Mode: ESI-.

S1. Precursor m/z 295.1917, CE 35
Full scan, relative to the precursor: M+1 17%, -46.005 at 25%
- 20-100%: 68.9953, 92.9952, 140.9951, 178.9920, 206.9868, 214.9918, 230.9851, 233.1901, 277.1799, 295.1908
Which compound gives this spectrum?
Ion formula probably C17H27O4-. Some main peaks are unassigned, so the spectrum may be mixed. Observed at 558 s.

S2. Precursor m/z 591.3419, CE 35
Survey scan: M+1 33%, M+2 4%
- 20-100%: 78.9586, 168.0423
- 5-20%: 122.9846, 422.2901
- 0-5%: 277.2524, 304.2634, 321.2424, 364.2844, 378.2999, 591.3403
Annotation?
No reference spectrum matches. Ranked ion formulas (unconfirmed): C28H52N2O9P- 0.33. Observed at 542 s.

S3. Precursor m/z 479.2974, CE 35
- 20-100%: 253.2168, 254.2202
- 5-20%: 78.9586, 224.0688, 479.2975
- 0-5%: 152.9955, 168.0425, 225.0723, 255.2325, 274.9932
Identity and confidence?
Ion formula probably C23H45NO7P-. The selected precursor is its M+1 isotope peak. The spectrum may be mixed. Observed at 600 s.

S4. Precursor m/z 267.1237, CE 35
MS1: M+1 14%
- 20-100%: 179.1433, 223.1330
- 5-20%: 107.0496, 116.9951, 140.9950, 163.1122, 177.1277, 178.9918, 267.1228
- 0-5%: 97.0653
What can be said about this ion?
Likely formula C14H20O5 ([M-H]-, ion C14H19O5-). (p = 0.90). Observed at 540 s.
Assigned peaks: m/z 97.0653 C6H9O-; m/z 107.0496 C7H7O-; m/z 163.1122 C11H15O-; m/z 177.1277 C12H17O-; m/z 179.1433 C12H19O-; m/z 223.1330 C13H19O3-; m/z 267.1228 precursor
Chance of each structure for C14H20O5 [M-H]-: CCCCCc1oc(CCC(=O)O)c(C(=O)O)c1C: 0.43; 2-(2-carboxyethyl)-4,5-dipropylfuran-3-carboxylic acid, CCCc1oc(CCC(=O)O)c(C(=O)O)c1CCC: 0.04; not listed: 0.53

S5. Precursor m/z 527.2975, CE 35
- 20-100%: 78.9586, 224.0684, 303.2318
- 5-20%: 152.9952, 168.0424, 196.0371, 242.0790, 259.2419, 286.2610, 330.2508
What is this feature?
Likely the lipid LPE 22:5 (C27H46NO7P, [M-H]-). The selected precursor is its M+1 isotope peak. (p = 0.85). Observed at 609 s.

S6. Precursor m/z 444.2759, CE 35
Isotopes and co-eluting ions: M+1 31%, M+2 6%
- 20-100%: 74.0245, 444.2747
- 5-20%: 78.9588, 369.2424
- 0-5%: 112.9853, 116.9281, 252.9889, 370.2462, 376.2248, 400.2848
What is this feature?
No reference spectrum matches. No confident formula. Mass differences fit C2H5NO2 to 369.2424. Observed at 544 s.

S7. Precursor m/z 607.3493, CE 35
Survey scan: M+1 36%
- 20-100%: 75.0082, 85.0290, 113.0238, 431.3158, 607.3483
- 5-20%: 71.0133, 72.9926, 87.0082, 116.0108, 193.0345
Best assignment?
Likely formula C33H52O10 ([M-H]-, ion C33H51O10-). (p = 0.82). Observed at 529 s.
Assigned peaks: m/z 71.0133 C3H3O2-; m/z 72.9926 C2HO3-; m/z 75.0082 C2H3O3-; m/z 85.0290 C4H5O2-; m/z 87.0082 C3H3O3-; m/z 113.0238 C5H5O3-; m/z 193.0345 C6H9O7-; m/z 607.3483 precursor

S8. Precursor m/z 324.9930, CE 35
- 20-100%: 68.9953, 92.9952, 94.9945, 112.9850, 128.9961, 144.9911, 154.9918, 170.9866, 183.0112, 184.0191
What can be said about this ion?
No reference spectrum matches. No confident formula. The spectrum may be mixed. Observed at 513 s.

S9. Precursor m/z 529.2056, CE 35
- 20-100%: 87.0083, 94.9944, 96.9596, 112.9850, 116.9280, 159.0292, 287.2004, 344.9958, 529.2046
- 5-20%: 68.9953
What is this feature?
Ion formula probably C26H34NaO10-. This ion alone may not settle the call. (p = 0.84) The spectrum may be mixed. Observed at 543 s.
Assigned peaks: m/z 68.9953 CH2NaO2-; m/z 87.0083 C3H3O3-; m/z 112.9850 C2H2NaO4-; m/z 159.0292 C6H7O5-; m/z 287.2004 C19H27O2-; m/z 529.2046 precursor

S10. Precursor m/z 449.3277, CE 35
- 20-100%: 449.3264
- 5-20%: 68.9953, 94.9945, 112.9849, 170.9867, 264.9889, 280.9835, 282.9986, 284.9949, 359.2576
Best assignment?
The ion is C27H45O5-. This scan alone may not settle the call. The spectrum may be mixed. Observed at 547 s.

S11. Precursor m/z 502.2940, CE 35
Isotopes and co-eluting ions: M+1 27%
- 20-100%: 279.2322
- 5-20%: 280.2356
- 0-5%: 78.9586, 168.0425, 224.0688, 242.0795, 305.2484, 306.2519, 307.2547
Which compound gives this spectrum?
Likely formula C25H46NO7P ([M-H]-, ion C25H45NO7P-). Class: Glycerophospholipids. This scan alone may not settle the call. (p = 0.93). Observed at 606 s.
Assigned peaks: m/z 279.2322 C18H31O2-

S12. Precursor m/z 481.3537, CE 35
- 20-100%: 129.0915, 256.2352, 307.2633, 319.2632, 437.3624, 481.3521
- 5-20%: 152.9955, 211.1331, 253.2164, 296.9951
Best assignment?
Likely formula C28H50O6 ([M-H]-, ion C28H49O6-). (p = 0.77) The spectrum may be mixed. Observed at 595 s.
Assigned peaks: m/z 129.0915 C7H13O2-; m/z 211.1331 C12H19O3-; m/z 253.2164 C16H29O2-; m/z 307.2633 C20H35O2-; m/z 319.2632 C21H35O2-; m/z 437.3624 C27H49O4-; m/z 481.3521 precursor

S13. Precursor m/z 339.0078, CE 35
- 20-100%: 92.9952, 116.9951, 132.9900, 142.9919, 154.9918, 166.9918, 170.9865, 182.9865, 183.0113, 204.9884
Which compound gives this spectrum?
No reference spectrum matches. No confident formula. The spectrum may be mixed. Observed at 548 s.

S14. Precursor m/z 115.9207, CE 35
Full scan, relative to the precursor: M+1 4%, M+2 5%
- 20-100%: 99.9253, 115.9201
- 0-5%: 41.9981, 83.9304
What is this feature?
Likely inorganic or metal-containing ion. This scan alone may not settle the call. (p = 0.78). Observed at 597 s.

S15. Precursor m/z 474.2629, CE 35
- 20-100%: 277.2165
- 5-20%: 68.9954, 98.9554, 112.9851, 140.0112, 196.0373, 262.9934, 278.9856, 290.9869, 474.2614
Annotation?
Likely the lipid LPE 18:3 (C23H42NO7P, [M-H]-). (p = 0.75) The spectrum may be mixed. Observed at 577 s.
Assigned peaks: m/z 140.0112 C2H7NO4P-; m/z 196.0373 C5H11NO5P-; m/z 277.2165 C18H29O2-; m/z 474.2614 precursor

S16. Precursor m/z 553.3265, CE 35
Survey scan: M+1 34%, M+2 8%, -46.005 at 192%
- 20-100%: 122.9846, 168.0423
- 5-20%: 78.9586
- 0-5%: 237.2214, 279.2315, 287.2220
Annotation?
Ion formula probably C25H50N2O9P-. This ion alone may not settle the call. (p = 0.84). Observed at 630 s.
Assigned peaks: m/z 78.9586 O3P-; m/z 122.9846 C2H4O4P-; m/z 168.0423 C4H11NO4P-

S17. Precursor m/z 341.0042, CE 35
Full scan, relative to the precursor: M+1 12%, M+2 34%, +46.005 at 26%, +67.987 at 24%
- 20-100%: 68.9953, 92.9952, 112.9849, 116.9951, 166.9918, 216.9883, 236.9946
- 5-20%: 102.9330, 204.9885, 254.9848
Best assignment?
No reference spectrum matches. No confident formula. Observed at 539 s.

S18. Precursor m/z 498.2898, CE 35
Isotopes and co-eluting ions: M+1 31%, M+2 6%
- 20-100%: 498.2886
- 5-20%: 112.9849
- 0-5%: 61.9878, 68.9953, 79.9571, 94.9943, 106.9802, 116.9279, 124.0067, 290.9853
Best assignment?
Ion formula probably C26H44NO6S-. Observed at 536 s.

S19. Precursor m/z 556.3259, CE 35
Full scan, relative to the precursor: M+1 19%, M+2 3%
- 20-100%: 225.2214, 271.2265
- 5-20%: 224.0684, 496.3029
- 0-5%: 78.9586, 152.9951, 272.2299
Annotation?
Tentatively the lipid LPC 16:0;O (C24H50NO8P, [M+HCOO]-). (p = 0.72). Observed at 592 s.
Assigned peaks: m/z 224.0684 C7H15NO5P-; m/z 225.2214 C15H29O-; m/z 271.2265 C16H31O3-; m/z 496.3029 C23H47NO8P-

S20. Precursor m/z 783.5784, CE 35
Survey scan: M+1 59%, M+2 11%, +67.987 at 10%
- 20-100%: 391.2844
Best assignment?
The ion is C48H79O8-. This scan alone may not settle the call. (p = 0.96). Observed at 530 s.
Assigned peaks: m/z 391.2844 C24H39O4-

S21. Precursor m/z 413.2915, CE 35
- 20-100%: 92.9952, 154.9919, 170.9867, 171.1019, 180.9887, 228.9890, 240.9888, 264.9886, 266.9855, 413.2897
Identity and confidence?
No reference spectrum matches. No confident formula. The spectrum may be mixed. Observed at 568 s.

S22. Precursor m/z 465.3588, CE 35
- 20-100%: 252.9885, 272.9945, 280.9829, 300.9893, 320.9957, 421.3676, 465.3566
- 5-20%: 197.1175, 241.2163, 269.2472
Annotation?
Likely formula C28H50O5 ([M-H]-, ion C28H49O5-). The spectrum may be mixed. Observed at 630 s.

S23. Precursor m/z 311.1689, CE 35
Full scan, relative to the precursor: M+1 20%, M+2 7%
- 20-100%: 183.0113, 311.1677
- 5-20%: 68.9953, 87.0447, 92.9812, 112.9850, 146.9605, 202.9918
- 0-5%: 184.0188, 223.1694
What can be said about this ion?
Likely formula C17H28O3S ([M-H]-, ion C17H27O3S-). This scan alone may not settle the call. (p = 0.77). Observed at 539 s.
Assigned peaks: m/z 87.0447 C4H7O2-; m/z 183.0113 C8H7O3S-; m/z 223.1694 C14H23O2-; m/z 311.1677 precursor

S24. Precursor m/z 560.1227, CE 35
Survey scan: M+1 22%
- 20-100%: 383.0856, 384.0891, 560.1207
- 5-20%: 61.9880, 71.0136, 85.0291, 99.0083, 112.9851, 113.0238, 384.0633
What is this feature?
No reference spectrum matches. No confident formula. Mass differences fit C6H8O6 to 384.0891. Observed at 528 s.

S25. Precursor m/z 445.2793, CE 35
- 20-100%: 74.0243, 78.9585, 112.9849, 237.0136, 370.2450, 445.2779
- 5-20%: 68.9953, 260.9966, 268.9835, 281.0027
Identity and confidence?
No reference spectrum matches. No confident formula. The spectrum may be mixed. Observed at 545 s.

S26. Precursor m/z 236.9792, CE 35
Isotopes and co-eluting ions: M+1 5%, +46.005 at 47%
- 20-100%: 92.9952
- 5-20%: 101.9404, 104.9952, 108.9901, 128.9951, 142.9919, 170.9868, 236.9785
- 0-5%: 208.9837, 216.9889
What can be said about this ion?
Ion formula probably C6F7O2-. (p = 0.63). Observed at 523 s.
Assigned peaks: m/z 92.9952 C3F3-; m/z 104.9952 C4F3-; m/z 108.9901 C3F3O-; m/z 142.9919 C4F5-; m/z 170.9868 C5F5O-; m/z 208.9837 C5F7O-; m/z 236.9785 precursor

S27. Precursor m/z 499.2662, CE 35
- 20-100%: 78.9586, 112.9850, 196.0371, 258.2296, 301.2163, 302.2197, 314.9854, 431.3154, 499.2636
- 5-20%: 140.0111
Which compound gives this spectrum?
The ion is C25H41NO7P-. The selected precursor is its M+1 isotope peak. The spectrum may be mixed. Observed at 572 s.

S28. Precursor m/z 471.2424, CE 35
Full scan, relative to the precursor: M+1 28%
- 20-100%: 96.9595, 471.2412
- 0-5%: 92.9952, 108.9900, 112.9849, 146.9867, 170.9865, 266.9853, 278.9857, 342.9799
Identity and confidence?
Ion formula probably C24H39O7S-. (p = 0.51). Observed at 579 s.
Assigned peaks: m/z 96.9595 HO4S-; m/z 471.2412 precursor

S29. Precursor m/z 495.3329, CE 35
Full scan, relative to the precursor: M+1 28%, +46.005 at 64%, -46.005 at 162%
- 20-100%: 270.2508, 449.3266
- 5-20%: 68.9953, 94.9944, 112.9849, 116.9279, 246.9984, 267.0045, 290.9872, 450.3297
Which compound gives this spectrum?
Ion formula probably C28H47O7-. Observed at 549 s.

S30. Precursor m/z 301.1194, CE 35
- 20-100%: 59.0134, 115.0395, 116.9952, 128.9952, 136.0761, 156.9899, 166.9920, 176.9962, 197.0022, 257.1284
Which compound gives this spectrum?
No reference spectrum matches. No confident formula. Mass differences fit CO2 to 257.1284. The spectrum may be mixed. Observed at 510 s.

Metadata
Organism or sample type: Homo sapiens
Mass spectrometer: Thermo Orbitrap Fusion Lumos Tribrid
Preparation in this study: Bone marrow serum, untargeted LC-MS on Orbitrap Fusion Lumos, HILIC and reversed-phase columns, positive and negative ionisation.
Study design: Bone marrow serum from leukemia patients 28 days after CD19 CAR T cell therapy was profiled by untargeted metabolomics. The design compares long-term with short-term responders to find immunometabolic determinants of lasting response.
Material: bone marrow serum
Treatment: CD19 CAR T cell therapy
Method: reversed-phase negative
Time: day 28 after CAR T infusion
Clinical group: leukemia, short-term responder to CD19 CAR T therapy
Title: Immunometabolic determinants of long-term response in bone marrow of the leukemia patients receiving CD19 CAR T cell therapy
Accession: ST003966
